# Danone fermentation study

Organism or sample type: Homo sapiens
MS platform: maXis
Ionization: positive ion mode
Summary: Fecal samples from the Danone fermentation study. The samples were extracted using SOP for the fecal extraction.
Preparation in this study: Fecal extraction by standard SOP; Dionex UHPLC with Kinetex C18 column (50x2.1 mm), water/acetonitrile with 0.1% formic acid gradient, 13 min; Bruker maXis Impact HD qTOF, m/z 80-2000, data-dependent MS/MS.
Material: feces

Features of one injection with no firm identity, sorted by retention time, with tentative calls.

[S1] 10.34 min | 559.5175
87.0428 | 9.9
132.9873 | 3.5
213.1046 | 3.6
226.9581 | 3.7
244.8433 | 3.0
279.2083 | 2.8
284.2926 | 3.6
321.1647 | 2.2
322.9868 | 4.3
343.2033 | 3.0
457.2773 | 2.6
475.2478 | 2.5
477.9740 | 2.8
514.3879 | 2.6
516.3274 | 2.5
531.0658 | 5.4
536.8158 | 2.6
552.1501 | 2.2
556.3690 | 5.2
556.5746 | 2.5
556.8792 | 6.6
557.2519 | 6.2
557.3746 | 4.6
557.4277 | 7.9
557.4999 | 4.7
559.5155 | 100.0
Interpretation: Ion formula C34H68N2NaO2+; adduct and structure open. Another ion of the same compound would help confirm this.

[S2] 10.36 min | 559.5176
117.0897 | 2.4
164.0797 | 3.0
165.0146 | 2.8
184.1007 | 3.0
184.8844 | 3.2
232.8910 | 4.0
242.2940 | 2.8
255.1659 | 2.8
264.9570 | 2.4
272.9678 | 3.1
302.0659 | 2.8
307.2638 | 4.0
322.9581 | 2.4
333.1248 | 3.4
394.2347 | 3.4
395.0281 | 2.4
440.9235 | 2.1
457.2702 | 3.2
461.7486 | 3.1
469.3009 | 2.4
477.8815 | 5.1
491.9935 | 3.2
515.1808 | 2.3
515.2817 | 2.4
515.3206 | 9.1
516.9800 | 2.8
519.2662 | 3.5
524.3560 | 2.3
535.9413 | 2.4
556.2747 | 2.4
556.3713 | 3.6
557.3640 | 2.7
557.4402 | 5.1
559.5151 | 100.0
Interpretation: Ion formula C34H68N2NaO2+; adduct and structure open. Another ion of the same compound would help confirm this.

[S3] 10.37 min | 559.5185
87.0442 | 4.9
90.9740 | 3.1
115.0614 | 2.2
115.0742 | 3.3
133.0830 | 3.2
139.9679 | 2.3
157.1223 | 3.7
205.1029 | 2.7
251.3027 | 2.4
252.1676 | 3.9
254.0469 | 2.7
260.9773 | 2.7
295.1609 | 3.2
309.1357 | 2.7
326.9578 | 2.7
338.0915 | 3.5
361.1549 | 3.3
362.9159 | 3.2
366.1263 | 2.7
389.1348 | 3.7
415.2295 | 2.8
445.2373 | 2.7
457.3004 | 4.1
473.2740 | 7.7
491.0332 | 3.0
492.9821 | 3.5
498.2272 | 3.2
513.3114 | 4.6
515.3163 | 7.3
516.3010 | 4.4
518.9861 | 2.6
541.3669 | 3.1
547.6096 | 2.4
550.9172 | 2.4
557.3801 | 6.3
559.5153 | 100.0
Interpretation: Tentative composition C34H68N2NaO2+. Another ion of the same compound would help confirm this.

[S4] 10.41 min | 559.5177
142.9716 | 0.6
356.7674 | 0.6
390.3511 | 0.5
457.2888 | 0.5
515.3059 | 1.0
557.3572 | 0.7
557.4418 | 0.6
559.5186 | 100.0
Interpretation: Ion formula C34H68N2NaO2+; adduct and structure open. Another ion of the same compound would help confirm this.

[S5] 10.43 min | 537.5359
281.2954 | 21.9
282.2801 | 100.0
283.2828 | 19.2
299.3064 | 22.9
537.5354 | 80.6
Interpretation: Tentatively N-[2-(hexadecanoylamino)ethyl]hexadecanamide, CCCCCCCCCCCCCCCC(=O)NCCNC(=O)CCCCCCCCCCCCCCC or a related isomer (C34H68N2O2, [M+H]+). A better scan would help confirm this.
Possible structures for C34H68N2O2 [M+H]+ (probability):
  N-[2-(hexadecanoylamino)ethyl]hexadecanamide, CCCCCCCCCCCCCCCC(=O)NCCNC(=O)CCCCCCCCCCCCCCC: 70%
  none of these: 30%
Peak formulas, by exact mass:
  281.2954 C18H37N2+
  282.2801 C18H36NO+
  299.3064 C18H39N2O+
  537.5354 C34H69N2O2+ precursor

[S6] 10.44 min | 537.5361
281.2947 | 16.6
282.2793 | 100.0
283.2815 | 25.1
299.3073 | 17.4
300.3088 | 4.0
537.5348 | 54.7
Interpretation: Tentatively N-[2-(hexadecanoylamino)ethyl]hexadecanamide, CCCCCCCCCCCCCCCC(=O)NCCNC(=O)CCCCCCCCCCCCCCC or a related isomer (C34H68N2O2, [M+H]+). Class: Fatty Acyls.
Possible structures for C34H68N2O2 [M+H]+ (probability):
  N-[2-(hexadecanoylamino)ethyl]hexadecanamide, CCCCCCCCCCCCCCCC(=O)NCCNC(=O)CCCCCCCCCCCCCCC: 68%
  none of these: 32%
Peak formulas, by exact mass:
  281.2947 C18H37N2+
  282.2793 C18H36NO+
  299.3073 C18H39N2O+
  537.5348 C34H69N2O2+ precursor

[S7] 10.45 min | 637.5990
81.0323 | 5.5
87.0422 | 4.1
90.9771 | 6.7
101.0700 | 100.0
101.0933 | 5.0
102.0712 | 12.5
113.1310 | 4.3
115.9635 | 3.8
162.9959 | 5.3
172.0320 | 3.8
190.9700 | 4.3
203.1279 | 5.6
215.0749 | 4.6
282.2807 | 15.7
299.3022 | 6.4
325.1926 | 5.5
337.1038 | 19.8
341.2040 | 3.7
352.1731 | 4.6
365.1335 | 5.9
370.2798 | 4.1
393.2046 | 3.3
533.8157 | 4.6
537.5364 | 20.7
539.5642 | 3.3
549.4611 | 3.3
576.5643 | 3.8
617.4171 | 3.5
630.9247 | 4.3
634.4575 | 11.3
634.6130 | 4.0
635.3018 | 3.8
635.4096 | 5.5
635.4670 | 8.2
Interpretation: Reads as inorganic or metal-containing ion. A better scan would help confirm this.

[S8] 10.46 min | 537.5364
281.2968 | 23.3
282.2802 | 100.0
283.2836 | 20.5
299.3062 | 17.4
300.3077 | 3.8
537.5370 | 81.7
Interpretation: Tentatively N-[2-(hexadecanoylamino)ethyl]hexadecanamide, CCCCCCCCCCCCCCCC(=O)NCCNC(=O)CCCCCCCCCCCCCCC or a related isomer (C34H68N2O2, [M+H]+). Class: Fatty Acyls.
Possible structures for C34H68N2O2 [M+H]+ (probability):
  N-[2-(hexadecanoylamino)ethyl]hexadecanamide, CCCCCCCCCCCCCCCC(=O)NCCNC(=O)CCCCCCCCCCCCCCC: 68%
  none of these: 32%
Peak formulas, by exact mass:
  282.2802 C18H36NO+
  299.3062 C18H39N2O+
  537.5370 C34H69N2O2+ precursor

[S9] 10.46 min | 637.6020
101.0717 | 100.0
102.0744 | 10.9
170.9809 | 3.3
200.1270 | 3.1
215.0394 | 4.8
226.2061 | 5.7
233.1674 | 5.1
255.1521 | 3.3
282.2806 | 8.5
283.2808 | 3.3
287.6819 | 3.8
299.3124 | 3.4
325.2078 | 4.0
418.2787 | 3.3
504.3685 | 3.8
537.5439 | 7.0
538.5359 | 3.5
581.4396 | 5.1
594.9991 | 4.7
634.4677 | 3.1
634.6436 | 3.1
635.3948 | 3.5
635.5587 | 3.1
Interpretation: Reads as inorganic or metal-containing ion. A better scan would help confirm this.

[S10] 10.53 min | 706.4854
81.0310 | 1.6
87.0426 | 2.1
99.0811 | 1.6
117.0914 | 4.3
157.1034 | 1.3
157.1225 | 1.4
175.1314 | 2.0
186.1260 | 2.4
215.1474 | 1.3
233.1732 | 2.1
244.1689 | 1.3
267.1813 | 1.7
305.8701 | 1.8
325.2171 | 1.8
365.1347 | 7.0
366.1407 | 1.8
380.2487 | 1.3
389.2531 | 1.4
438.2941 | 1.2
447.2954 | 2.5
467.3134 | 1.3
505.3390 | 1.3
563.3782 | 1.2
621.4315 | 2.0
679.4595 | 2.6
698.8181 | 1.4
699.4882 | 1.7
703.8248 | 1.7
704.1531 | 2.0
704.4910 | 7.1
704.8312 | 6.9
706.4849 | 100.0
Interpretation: Low-mass fragments fit 157.1225 C9H17O2+, 117.0914 C6H13O2+, 99.0811 C6H11O+. No confident formula. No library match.

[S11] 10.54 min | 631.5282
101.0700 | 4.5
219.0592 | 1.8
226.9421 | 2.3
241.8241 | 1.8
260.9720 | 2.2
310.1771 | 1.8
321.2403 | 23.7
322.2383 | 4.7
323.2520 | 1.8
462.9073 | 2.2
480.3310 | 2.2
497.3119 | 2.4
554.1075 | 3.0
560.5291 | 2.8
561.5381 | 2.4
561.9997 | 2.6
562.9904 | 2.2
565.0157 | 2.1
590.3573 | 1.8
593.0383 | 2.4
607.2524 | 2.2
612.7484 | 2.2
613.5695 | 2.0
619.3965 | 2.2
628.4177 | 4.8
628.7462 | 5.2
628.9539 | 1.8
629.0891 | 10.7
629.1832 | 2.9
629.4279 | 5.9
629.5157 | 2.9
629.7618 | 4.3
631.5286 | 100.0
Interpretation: Tentative composition C38H72NaO5+. A better scan would help confirm this.

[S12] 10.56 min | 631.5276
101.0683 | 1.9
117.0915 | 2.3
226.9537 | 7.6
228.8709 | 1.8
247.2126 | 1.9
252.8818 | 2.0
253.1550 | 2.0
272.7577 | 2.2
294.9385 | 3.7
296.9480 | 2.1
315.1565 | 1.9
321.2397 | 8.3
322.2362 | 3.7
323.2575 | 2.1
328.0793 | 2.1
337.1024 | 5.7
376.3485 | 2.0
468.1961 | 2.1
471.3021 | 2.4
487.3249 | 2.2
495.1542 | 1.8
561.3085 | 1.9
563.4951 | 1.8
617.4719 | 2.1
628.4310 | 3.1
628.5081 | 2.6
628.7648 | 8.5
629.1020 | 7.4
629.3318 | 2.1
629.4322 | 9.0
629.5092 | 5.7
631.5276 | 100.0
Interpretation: Tentative composition C38H72NaO5+. A better scan would help confirm this.

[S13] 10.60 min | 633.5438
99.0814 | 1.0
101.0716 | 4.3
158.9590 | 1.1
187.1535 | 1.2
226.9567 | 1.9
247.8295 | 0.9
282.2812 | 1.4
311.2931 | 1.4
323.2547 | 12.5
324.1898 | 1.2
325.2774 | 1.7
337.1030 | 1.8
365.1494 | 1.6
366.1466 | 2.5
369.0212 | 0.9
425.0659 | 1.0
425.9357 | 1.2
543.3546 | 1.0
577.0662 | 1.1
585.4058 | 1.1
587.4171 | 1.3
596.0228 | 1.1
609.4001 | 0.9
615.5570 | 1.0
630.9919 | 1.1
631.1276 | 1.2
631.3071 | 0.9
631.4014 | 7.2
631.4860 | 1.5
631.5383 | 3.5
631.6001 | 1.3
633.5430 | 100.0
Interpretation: Tentative composition C38H74NaO5+. Another ion of the same compound would help confirm this.

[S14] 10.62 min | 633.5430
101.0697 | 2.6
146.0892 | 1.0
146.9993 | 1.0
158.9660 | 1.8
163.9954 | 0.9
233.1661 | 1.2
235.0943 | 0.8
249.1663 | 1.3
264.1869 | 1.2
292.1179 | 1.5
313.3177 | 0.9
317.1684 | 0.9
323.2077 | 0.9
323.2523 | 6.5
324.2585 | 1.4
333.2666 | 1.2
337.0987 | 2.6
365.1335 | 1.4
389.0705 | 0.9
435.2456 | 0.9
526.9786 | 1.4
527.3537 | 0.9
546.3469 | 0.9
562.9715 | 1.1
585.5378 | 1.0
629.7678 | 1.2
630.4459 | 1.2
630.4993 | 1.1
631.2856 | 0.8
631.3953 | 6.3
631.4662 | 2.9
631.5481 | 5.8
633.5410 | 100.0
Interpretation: Tentative composition C38H74NaO5+. Another ion of the same compound would help confirm this.

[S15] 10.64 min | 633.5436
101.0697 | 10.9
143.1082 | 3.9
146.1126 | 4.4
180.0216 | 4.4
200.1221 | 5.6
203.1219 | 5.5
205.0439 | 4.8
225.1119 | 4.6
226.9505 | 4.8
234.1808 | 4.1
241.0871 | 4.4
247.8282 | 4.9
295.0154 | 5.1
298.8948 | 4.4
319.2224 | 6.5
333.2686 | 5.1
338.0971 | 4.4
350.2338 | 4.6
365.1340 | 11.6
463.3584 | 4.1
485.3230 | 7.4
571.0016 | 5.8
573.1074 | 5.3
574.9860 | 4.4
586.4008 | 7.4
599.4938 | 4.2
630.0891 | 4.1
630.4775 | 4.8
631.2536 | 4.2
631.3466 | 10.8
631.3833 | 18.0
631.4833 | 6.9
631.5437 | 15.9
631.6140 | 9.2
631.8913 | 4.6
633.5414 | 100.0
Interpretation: Tentative composition C38H74NaO5+. Another ion of the same compound would help confirm this.

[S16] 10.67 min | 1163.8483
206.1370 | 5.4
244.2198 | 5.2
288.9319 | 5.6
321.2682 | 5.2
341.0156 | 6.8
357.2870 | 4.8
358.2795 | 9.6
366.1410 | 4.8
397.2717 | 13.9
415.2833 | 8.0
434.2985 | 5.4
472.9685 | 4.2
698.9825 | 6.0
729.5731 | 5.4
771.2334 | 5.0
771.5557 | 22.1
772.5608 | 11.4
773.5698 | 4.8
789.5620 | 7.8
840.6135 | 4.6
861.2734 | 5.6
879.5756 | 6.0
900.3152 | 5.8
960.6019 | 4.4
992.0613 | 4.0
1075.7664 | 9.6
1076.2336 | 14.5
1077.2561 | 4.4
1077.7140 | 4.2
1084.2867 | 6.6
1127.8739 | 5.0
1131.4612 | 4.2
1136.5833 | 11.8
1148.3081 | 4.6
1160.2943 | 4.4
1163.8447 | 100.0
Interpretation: Tentative composition C72H116NaO10+.
